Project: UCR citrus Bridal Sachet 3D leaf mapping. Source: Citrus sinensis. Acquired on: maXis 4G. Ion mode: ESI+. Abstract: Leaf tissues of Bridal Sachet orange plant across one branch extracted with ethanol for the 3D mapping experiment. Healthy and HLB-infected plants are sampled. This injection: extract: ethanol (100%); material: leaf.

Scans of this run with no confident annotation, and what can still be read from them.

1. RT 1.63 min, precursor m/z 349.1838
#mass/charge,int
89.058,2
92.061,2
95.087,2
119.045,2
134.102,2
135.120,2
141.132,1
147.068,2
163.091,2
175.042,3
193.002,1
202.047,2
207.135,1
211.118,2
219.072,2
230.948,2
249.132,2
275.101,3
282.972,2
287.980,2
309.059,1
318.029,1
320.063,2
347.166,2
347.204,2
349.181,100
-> Ion formula probably C14H30NaO8+. Another ion of the same compound would help confirm this.

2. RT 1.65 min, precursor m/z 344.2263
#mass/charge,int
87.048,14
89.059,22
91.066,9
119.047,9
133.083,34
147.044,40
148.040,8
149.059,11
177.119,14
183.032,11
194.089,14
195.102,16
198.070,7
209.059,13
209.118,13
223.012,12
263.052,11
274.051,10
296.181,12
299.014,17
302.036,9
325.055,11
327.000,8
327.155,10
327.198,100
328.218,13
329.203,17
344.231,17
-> The ion is C14H34NO8+. A better scan would help confirm this.

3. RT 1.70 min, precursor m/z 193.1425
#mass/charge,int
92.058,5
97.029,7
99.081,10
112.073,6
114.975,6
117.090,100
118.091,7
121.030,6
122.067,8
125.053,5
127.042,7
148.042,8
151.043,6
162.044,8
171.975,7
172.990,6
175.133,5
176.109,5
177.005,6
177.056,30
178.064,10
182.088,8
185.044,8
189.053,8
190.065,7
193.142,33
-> Likely formula C9H20O4 ([M+H]+, ion C9H21O4+). Class: Organooxygen compounds. A better scan would help confirm this.
Peak formulas, by exact mass: 99.081 = C6H11O+; 117.090 = C6H13O2+; 175.133 = C9H19O3+; 193.142 = precursor

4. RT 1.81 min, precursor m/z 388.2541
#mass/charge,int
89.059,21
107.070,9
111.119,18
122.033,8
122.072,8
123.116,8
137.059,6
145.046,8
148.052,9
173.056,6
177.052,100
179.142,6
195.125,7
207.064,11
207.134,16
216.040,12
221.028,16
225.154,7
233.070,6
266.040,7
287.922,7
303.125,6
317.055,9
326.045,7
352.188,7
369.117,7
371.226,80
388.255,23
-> Likely Octaethylene glycol, OCCOCCOCCOCCOCCOCCOCCOCCO (C16H34O9, [M+NH4]+). Class: Organooxygen compounds. A better scan would help confirm this.
Peak formulas, by exact mass: 89.059 = C4H9O2+ (*CCOCCO); 107.070 = C4H11O3+ (*OCCOCCO); 123.116 = C9H15+; 137.059 = C8H9O2+; 177.052 = C10H9O3+; 179.142 = C12H19O+; 371.226 = C16H35O9+; 388.255 = precursor
Chance of each structure for C16H34O9 [M+NH4]+: 0.85 Octaethylene glycol, OCCOCCOCCOCCOCCOCCOCCOCCO; 0.15 none of these

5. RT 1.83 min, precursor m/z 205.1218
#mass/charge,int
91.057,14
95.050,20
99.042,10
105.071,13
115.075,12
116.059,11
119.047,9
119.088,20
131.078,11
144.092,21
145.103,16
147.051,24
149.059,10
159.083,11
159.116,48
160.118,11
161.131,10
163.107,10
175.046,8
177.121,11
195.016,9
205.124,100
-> Neutral losses: CO2 to 161.131, CH2O2 to 159.116, C4H8 to 149.059. No formula scored well. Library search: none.

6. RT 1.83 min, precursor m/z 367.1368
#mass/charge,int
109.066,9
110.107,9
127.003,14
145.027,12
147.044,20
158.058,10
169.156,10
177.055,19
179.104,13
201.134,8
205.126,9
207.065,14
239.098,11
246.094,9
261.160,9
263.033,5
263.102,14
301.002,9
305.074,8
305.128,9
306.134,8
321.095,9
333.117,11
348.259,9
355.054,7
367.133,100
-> Ion formula probably C16H24NaO8+. A better scan would help confirm this.

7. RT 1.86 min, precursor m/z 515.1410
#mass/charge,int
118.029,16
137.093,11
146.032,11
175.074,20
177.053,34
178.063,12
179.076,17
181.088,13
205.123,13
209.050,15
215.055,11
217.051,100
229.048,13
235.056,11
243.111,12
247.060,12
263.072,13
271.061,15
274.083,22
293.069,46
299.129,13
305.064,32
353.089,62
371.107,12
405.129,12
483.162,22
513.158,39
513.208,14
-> The ion is C22H27O14+. A better scan would help confirm this.
Peak formulas, by exact mass: 175.074 = C11H11O2+; 177.053 = C10H9O3+; 205.123 = C13H17O2+; 215.055 = C9H11O6+; 217.051 = C12H9O4+; 229.048 = C13H9O4+; 247.060 = C13H11O5+; 263.072 = C17H11O3+; 271.061 = C15H11O5+; 293.069 = C7H17O12+; 299.129 = C18H19O4+; 305.064 = C15H13O7+

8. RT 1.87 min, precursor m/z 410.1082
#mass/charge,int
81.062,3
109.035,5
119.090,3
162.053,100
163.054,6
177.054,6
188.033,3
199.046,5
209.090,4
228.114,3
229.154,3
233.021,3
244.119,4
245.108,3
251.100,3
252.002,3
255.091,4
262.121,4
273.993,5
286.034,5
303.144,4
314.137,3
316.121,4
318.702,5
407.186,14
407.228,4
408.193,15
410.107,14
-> Likely formula C18H19NO10 ([M+H]+, ion C18H20NO10+). A better scan would help confirm this.
Peak formulas, by exact mass: 162.053 = C9H8NO2+; 177.054 = C10H9O3+; 199.046 = C5H11O8+; 410.107 = precursor

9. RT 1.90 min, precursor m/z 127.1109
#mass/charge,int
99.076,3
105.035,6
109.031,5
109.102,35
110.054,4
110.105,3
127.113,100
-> The ion is C8H15O+. A better scan would help confirm this.
Peak formulas, by exact mass: 109.102 = C8H13+; 127.113 = precursor

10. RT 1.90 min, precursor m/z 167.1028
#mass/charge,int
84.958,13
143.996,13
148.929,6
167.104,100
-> Ion formula probably C6H11N6+. A better scan would help confirm this.

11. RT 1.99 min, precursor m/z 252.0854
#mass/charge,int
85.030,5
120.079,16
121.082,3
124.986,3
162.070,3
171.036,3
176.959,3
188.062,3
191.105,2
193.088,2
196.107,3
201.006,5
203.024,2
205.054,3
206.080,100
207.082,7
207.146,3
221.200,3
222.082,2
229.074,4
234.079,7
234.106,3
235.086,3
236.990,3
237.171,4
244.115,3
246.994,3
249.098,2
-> Ion formula probably C12H14NO5+.
Peak formulas, by exact mass: 120.079 = C8H10N+; 206.080 = C11H12NO3+

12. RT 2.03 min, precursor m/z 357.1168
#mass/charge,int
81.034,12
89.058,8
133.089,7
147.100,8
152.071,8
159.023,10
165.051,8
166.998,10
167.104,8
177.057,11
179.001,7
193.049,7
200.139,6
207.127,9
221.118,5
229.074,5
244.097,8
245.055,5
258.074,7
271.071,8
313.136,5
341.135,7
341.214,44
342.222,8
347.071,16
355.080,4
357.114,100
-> The ion is C14H22NaO9+. Another ion of the same compound would help confirm this.

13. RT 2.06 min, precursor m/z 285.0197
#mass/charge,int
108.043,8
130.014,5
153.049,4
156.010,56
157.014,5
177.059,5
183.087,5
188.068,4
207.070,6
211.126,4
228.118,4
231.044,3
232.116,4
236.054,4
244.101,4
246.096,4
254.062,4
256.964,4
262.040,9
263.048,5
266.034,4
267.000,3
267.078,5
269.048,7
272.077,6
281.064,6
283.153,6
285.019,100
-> Tentatively Sulfaclozine, Nc1ccc(S(=O)(=O)Nc2cncc(Cl)n2)cc1 (C10H9ClN4O2S, [M+H]+). Class: Benzene and substituted derivatives.
Peak formulas, by exact mass: 108.043 = C6H6NO+; 153.049 = C7H9N2S+; 156.010 = C6H6NO2S+; 285.019 = precursor
Chance of each structure for C10H9ClN4O2S [M+H]+: 0.58 Sulfaclozine, Nc1ccc(S(=O)(=O)Nc2cncc(Cl)n2)cc1; 0.33 Sulfachloropyridazine, Nc1ccc(S(=O)(=O)Nc2ccc(Cl)nn2)cc1; 0.09 none of these

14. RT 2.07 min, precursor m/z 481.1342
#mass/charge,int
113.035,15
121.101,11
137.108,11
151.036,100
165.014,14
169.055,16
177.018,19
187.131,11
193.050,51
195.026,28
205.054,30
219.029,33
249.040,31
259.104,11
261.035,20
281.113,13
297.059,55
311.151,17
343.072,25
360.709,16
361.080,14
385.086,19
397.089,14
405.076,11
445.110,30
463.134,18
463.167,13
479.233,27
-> Ion formula probably C22H25O12+. Another ion of the same compound would help confirm this.

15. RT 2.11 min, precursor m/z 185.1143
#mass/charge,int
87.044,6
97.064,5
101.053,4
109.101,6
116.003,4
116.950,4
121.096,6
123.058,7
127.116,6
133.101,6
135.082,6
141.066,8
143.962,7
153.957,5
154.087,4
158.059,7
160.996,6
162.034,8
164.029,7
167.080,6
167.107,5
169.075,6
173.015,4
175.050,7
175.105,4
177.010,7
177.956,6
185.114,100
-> Ion formula probably C6H13N6O+. Another ion of the same compound would help confirm this.
